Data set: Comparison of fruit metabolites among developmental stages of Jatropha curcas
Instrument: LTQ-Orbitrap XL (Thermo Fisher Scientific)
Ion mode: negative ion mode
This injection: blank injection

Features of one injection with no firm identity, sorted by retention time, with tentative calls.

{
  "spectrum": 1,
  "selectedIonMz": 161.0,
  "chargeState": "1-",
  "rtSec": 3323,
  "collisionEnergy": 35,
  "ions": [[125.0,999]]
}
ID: Best ion formula, uncertain: C6H3Cl2O-. Possibly formed in the source.

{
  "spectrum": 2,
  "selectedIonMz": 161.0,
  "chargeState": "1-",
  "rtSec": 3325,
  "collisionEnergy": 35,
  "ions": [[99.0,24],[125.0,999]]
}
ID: Best ion formula, uncertain: C6H3Cl2O-. Possibly formed in the source.

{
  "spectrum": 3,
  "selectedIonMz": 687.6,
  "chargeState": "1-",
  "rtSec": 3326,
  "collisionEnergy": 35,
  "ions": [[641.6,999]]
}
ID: Likely inorganic or metal-containing ion. A better scan would help confirm this.

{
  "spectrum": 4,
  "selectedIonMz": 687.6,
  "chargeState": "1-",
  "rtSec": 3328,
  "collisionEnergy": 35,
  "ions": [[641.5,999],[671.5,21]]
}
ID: Likely inorganic or metal-containing ion. A better scan would help confirm this.

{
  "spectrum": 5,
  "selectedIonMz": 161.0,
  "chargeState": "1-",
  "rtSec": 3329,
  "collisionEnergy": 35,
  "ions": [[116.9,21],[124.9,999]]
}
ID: The ion is C6H3Cl2O-. Possibly formed in the source.

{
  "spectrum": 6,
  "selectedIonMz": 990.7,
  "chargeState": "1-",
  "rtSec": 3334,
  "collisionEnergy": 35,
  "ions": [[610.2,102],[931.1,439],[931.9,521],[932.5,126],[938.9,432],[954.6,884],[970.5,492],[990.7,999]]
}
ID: Best ion formula, uncertain: C56H97NO11P-. A better scan would help confirm this.

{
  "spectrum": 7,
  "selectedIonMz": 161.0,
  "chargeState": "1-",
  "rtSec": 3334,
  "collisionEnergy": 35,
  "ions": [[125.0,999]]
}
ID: Best ion formula, uncertain: C6H3Cl2O-. Possibly formed in the source.

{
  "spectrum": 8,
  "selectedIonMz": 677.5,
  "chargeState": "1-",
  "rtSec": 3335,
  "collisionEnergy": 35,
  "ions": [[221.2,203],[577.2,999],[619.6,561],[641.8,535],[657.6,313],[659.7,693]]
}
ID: Likely inorganic or metal-containing ion.
